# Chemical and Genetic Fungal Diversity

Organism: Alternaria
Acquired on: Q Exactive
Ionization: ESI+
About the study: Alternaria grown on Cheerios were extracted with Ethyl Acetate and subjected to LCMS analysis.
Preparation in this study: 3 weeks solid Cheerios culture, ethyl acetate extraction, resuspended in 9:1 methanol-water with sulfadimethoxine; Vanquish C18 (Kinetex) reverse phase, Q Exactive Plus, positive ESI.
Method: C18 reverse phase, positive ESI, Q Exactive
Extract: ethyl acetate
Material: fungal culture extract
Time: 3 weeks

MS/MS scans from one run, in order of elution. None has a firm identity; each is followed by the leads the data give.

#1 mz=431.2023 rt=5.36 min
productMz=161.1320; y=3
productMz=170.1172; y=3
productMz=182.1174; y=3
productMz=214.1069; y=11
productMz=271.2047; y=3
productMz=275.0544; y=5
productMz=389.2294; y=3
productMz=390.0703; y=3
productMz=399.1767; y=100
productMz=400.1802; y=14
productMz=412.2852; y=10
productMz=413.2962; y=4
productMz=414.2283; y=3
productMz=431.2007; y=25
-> Ion formula probably C22H32NaO7+. Another ion of the same compound would help confirm this. Estimated probability 0.54.
Peaks:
  m/z 399.1767 C21H28NaO6+ (loss of CH4O)
  m/z 431.2007 C22H32NaO7+ (precursor)

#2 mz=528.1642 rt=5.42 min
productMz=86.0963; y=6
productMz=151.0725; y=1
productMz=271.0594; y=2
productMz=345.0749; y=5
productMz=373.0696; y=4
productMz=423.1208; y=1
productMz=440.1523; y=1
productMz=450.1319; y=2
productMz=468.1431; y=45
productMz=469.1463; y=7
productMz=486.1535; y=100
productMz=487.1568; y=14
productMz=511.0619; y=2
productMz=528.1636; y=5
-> Mass differences fit C2H2O to 486.1535, C2H4O2 to 468.1431. Fragments with one fitting formula: 86.0963 C5H12N+.

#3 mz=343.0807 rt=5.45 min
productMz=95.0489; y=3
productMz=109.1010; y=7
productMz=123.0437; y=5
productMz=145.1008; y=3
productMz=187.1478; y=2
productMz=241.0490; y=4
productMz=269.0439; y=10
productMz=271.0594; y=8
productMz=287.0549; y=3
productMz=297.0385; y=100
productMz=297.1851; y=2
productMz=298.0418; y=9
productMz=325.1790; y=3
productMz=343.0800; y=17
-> Likely formula C18H14O7 ([M+H]+, ion C18H15O7+). Estimated probability 0.81.
Peaks:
  m/z 123.0437 C7H7O2+
  m/z 241.0490 C14H9O4+ (loss of C4H6O3)
  m/z 269.0439 C15H9O5+ (loss of C3H6O2)
  m/z 271.0594 C15H11O5+ (loss of C3H4O2)
  m/z 297.0385 C16H9O6+ (loss of C2H6O)
  m/z 343.0800 C18H15O7+ (precursor)
